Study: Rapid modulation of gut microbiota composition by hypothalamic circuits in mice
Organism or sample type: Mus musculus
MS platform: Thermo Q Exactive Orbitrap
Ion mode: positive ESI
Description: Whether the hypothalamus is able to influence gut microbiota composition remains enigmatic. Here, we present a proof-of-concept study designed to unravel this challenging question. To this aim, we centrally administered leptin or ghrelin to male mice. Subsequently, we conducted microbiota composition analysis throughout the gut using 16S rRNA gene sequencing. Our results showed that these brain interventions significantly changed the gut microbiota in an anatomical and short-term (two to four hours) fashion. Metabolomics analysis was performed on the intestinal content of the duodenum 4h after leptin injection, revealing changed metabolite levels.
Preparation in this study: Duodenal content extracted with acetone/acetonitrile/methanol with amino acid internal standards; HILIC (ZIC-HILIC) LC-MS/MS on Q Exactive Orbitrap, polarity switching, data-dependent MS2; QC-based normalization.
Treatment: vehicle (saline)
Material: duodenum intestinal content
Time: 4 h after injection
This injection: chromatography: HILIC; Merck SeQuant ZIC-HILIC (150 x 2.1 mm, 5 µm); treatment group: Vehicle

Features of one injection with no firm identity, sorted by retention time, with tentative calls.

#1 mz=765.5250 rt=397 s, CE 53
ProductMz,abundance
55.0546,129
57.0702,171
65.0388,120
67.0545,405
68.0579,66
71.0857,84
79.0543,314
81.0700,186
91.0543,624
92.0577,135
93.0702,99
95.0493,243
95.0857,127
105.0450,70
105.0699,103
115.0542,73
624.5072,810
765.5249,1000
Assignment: Composition C43H75NO8P+; not identified further. Class: Glycerophospholipids. What was isolated is the M+1 isotope of that ion.

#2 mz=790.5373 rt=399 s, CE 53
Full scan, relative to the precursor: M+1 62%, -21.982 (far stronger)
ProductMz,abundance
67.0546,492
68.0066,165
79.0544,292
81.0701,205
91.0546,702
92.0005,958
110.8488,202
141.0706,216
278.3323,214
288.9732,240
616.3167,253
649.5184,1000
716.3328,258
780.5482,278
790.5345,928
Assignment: Best ion formula, uncertain: C45H77NO8P+.

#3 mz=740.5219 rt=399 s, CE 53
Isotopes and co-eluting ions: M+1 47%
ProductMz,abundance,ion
53.0026,73,C3HO+
55.0546,151,C4H7+
57.0702,197,C4H9+
65.0387,97,C5H5+
67.0544,425,C5H7+
69.0703,70,C5H9+
71.0857,99,C5H11+
79.0544,292,C6H7+
81.0700,197,C6H9+
91.0543,508,C7H7+
92.0045,64,
92.0576,89,
93.0700,116,C7H9+
95.0491,198,C6H7O+
95.0856,153,C7H11+
105.0699,140,C8H9+
599.5042,63,C39H67O4+
600.5075,1000,
Assignment: Composition C41H75NO8P+; not identified further. Class: Glycerophospholipids.

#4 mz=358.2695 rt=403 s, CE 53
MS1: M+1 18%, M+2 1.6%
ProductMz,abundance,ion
69.0701,97,C5H9+
86.0965,1000,C5H12N+
91.9995,82,
92.0060,65,
199.1806,119,C11H23N2O+
227.1754,396,C12H23N2O2+
227.1962,37,
245.1859,45,C12H25N2O3+
358.2705,112,C18H36N3O4+ precursor
Assignment: C18H36N3O4+; most likely C18H35N3O4 as [M+H]+. No structure assigned.
Possible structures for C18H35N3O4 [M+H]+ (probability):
Leu-leu-leu, CC(C)CC(N)C(=O)NC(CC(C)C)C(=O)NC(CC(C)C)C(=O)O 0.15
Ile-Ile-Ile, CCC(C)C(N)C(=O)NC(C(=O)NC(C(=O)O)C(C)CC)C(C)CC 0.04
none of these 0.81

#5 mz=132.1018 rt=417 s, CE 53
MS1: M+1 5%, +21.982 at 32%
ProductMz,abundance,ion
56.9188,61,
69.0505,71,
72.0808,136,C4H10N+
86.0965,1000,C5H12N+
Assignment: C6H14NO2+; most likely C6H13NO2 as [M+H]+. No structure assigned. Class: Carboxylic acids and derivatives.
Possible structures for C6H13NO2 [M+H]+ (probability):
Isoleucine, CCC(C)C(N)C(=O)O 0.27
Leucine, CC(C)CC(N)C(=O)O 0.05
none of these 0.68

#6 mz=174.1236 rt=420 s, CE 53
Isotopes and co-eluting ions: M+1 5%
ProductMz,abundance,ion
50.0678,18,
58.9951,23,
69.0339,30,C4H5O+
71.0606,304,C3H7N2+
82.9687,21,
86.0601,75,C4H8NO+
87.0442,255,C4H7O2+
87.0998,23,
88.0873,26,C3H10N3+
92.0026,45,
104.0709,50,C4H10NO2+
118.0959,19,
174.1241,1000,C7H16N3O2+ precursor
Assignment: C7H16N3O2+; most likely C7H15N3O2 as [M+H]+. No structure assigned.
Possible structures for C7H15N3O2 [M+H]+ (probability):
4-[[amino(dimethylamino)methylidene]amino]butanoic acid, CN(C)C(N)=NCCCC(=O)O 0.13
none of these 0.87

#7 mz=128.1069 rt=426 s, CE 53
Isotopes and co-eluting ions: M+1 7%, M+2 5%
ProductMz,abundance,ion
70.0653,1000,C4H8N+
128.1071,48,C7H14NO+ precursor
Assignment: C7H14NO+; most likely C7H13NO as [M+H]+. No structure assigned. A better scan would help confirm this.

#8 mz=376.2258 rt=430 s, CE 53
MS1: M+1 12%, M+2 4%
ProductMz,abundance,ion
56.0499,258,C3H6N+
61.0109,643,C2H5S+
67.0545,101,C5H7+
69.0700,159,C5H9+
70.0653,267,C4H8N+
72.0809,205,C4H10N+
81.0699,87,C6H9+
86.0966,1000,C5H12N+
91.0542,99,C7H7+
103.0544,89,C8H7+
104.0531,190,C4H10NS+
116.0707,99,C5H10NO2+
120.0809,247,C8H10N+
172.1156,153,C9H18NS+
217.1372,119,C10H21N2OS+
227.1752,284,C12H23N2O2+
245.1322,344,C11H21N2O2S+
376.2253,480,C17H34N3O4S+ precursor
Assignment: C17H34N3O4S+; most likely C17H33N3O4S as [M+H]+. No structure assigned.

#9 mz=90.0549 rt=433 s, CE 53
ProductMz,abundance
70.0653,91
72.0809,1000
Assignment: Composition C3H8NO2+; not identified further. Much of the strong signal is not assigned to this ion. The spectrum may be mixed.

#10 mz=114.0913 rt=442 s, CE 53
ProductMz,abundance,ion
54.0343,93,C3H4N+
68.0496,31,
69.0700,110,C5H9+
70.0652,33,
79.0544,66,C6H7+
81.0576,61,
86.0714,44,
94.0653,45,
96.0809,1000,C6H10N+
104.0818,31,
114.0915,1000,C6H12NO+ precursor
Assignment: [M+H]+ of C6H11NO; a weak lead is Caprolactam, OC1=NCCCCC1 or something close to it. The spectrum may be mixed.
Possible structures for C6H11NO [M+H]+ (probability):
Caprolactam, OC1=NCCCCC1 0.50
2-iminocyclohexan-1-ol, N=C1CCCCC1O 0.11
Cyclohexanone oxime, ON=C1CCCCC1 0.08
3-iminocyclohexan-1-ol, N=C1CCCC(O)C1 0.04
none of these 0.27

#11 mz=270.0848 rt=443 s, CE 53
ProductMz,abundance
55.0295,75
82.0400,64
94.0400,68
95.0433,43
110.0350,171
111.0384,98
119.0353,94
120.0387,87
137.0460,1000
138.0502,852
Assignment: Best ion formula, uncertain: C12H13N3NaO3+. This ion alone may not settle the call. The spectrum may be mixed.

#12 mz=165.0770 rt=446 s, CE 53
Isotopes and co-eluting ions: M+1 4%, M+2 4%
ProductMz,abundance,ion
54.0340,28,C3H4N+
55.0294,24,C2H3N2+
59.0680,29,
69.0449,99,C3H5N2+
80.0494,100,C5H6N+
81.0450,52,C4H5N2+
81.0528,122,
92.0017,39,
95.0600,24,C5H7N2+
96.0446,33,C5H6NO+
96.0557,40,C4H6N3+
97.0480,36,
108.0555,90,C5H6N3+
123.0552,104,C6H7N2O+
124.0506,113,C5H6N3O+
124.0588,262,
126.0662,35,
165.0773,1000,C7H9N4O+ precursor
Assignment: Composition C7H9N4O+; not identified further.

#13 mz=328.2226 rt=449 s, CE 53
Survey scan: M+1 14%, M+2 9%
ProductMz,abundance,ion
70.0653,1000,C4H8N+
72.0809,132,C4H10N+
86.0965,35,
169.1337,52,C9H17N2O+
197.1287,88,C10H17N2O2+
328.2231,187,C16H30N3O4+ precursor
Assignment: C16H30N3O4+; most likely C16H29N3O4 as [M+H]+. No structure assigned. A better scan would help confirm this.

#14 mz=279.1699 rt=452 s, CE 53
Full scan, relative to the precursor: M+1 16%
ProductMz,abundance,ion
58.9954,181,
69.0700,97,C5H9+
86.0060,381,
86.0965,1000,C5H12N+
91.0544,49,C7H7+
100.0218,49,
103.0543,114,C8H7+
120.0809,181,C8H10N+
132.0114,250,
133.0525,54,
134.0602,70,C8H8NO+
146.0602,221,C9H8NO+
148.0758,414,C9H10NO+
166.0863,93,C9H12NO2+
173.0286,41,
174.0787,43,
190.0322,133,
279.1701,192,C15H23N2O3+ precursor
Assignment: [M+H]+ of C15H22N2O3; a weak lead is H-Leu-Phe-OH, CC(C)CC(N)C(=O)NC(Cc1ccccc1)C(=O)O or something close to it. Class: Carboxylic acids and derivatives. A better scan would help confirm this.
Possible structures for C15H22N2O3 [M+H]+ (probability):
H-Leu-Phe-OH, CC(C)CC(N)C(=O)NC(Cc1ccccc1)C(=O)O 0.47
H-Ile-Phe, CCC(C)C(N)C(=O)NC(Cc1ccccc1)C(=O)O 0.06
none of these 0.47

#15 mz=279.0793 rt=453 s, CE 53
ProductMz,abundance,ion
58.9954,188,C2H3S+
69.0700,87,C5H9+
86.0059,395,C3H4NS+
86.0965,1000,
100.0216,62,C4H6NS+
103.0544,91,C8H7+
118.0654,43,C8H8N+
120.0809,165,C8H10N+
132.0115,254,C4H6NO2S+
133.0525,60,
134.0601,55,C8H8NO+
146.0602,269,C9H8NO+
148.0758,430,C9H10NO+
166.0861,73,C9H12NO2+
173.0295,45,
174.0787,47,
190.0322,171,C10H8NOS+
279.0793,88,C13H15N2O3S+ precursor
Assignment: Composition C13H15N2O3S+; not identified further. Class: Carboxylic acids and derivatives. The spectrum may be mixed.

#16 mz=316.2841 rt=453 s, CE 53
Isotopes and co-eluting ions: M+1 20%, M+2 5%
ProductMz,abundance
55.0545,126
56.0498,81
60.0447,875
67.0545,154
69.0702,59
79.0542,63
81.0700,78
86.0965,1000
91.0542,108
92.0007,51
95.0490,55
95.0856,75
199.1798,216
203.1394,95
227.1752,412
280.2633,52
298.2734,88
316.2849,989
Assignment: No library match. Formula: undetermined. Small ions: 95.0856 C7H11+, 95.0490 C6H7O+, 91.0542 C7H7+, 86.0965 C5H12N+, 81.0700 C6H9+, 79.0542 C6H7+, 69.0702 C5H9+, 67.0545 C5H7+, 60.0447 C2H6NO+, 56.0498 C3H6N+, 55.0545 C4H7+.

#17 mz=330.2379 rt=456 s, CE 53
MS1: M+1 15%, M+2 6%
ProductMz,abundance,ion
55.0546,268,C4H7+
57.0576,40,
72.0809,1000,C4H10N+
85.0284,68,C4H5O2+
171.1493,110,C9H19N2O+
199.1443,301,C10H19N2O2+
330.2343,75,
Assignment: [M+H]+ of C16H31N3O4; a weak lead is Val-Val-Ile, CCC(C)C(NC(=O)C(NC(=O)C(N)C(C)C)C(C)C)C(=O)O or something close to it.
Possible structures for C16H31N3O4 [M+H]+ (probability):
Val-Val-Ile, CCC(C)C(NC(=O)C(NC(=O)C(N)C(C)C)C(C)C)C(=O)O 0.21
Val-Ile-Val, CCC(C)C(NC(=O)C(N)C(C)C)C(=O)NC(C(=O)O)C(C)C 0.13
none of these 0.66

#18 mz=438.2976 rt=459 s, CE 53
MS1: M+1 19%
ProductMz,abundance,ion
53.0026,17,C3HO+
55.0546,79,C4H7+
56.0499,59,C3H6N+
57.0703,33,C4H9+
58.0656,27,C3H8N+
67.0544,34,C5H7+
68.0498,27,C4H6N+
69.0701,44,C5H9+
70.0653,36,C4H8N+
82.0652,29,C5H8N+
83.0858,39,C6H11+
84.0809,147,C5H10N+
98.9843,146,H4O4P+
266.2843,154,C18H36N+
284.2945,78,C18H38NO+
395.2563,21,C19H40O6P+
420.2866,54,C21H43NO5P+
438.2984,1000,C21H45NO6P+ precursor
Assignment: Tentatively the lipid LPE O-16:1 (C21H44NO6P, [M+H]+).

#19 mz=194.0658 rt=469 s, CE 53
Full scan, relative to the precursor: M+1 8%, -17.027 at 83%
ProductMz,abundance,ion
53.0027,46,C3HO+
53.0389,48,C4H5+
53.9490,60,
57.0338,101,C3H5O+
68.0344,57,
80.0493,78,
85.0284,364,C4H5O2+
92.0036,98,
95.0129,1000,C5H3O2+
97.0286,75,C5H5O2+
107.0493,172,
111.0076,93,C5H3O3+
113.0235,115,C5H5O3+
129.0181,173,C5H5O4+
135.0438,97,
141.0185,600,C6H5O4+
153.0405,97,C4H9O6+
177.0393,390,C6H9O6+
Assignment: [M+NH4]+ of C6H8O6, probably Ascorbic acid, O=C1OC(C(O)CO)C(O)=C1O.
Possible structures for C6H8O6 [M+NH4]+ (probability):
Ascorbic acid, O=C1OC(C(O)CO)C(O)=C1O 0.73
O=C1OC(CO)C(O)C(O)C1=O 0.05
3-(1,2-dihydroxyethyl)-4,5-dihydroxy-3H-furan-2-one, O=C1OC(O)=C(O)C1C(O)CO 0.04
none of these 0.18

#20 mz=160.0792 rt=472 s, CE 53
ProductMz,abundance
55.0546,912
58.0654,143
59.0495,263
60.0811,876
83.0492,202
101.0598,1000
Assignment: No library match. Formula: undetermined. Small ions: 83.0492 C5H7O+, 60.0811 C3H10N+, 59.0495 C3H7O+, 58.0654 C3H8N+, 55.0546 C4H7+. The spectrum may be mixed.

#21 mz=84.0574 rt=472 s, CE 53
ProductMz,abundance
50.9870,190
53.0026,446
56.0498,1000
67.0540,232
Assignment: C3H6N3+; most likely C3H5N3 as [M+H]+. No structure assigned. The spectrum may be mixed.

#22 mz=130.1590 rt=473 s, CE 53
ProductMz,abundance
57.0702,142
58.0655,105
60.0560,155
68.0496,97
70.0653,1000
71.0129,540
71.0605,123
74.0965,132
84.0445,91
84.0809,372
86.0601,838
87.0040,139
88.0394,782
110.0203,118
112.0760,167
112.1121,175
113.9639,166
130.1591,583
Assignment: Composition C8H20N+; not identified further. Much of the strong signal is not assigned to this ion. The spectrum may be mixed.

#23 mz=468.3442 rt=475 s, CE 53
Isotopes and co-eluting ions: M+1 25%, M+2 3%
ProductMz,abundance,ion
52.0379,43,
57.0703,96,C4H9+
62.0603,205,C2H8NO+
71.0857,67,C5H11+
75.0442,43,C3H7O2+
85.1015,19,C6H13+
98.9843,232,H4O4P+
425.3039,125,C21H46O6P+
450.3374,184,
468.3461,1000,C23H51NO6P+ precursor
Assignment: Tentatively the lipid LPE O-18:0 (C23H50NO6P, [M+H]+).

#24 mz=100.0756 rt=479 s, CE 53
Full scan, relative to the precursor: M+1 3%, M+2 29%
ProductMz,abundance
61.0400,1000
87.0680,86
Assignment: Best ion formula, uncertain: C5H10NO+. May be an in-source fragment. Much of the strong signal is not assigned to this ion.

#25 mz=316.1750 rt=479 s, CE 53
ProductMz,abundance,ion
57.0338,38,
60.0811,70,C3H10N+
67.0544,46,C5H7+
69.0700,38,
79.0541,54,C6H7+
81.0700,147,C6H9+
85.0285,677,C4H5O2+
86.0965,1000,C5H12N+
91.0542,33,
109.0649,90,C7H9O+
132.1021,49,C6H14NO2+
137.0601,51,C8H9O2+
157.1336,304,
185.1285,454,
316.1758,510,C15H26NO6+ precursor
Assignment: Tentatively the lipid CAR 8:2;O2 (C15H25NO6, [M+H]+). The spectrum may be mixed.
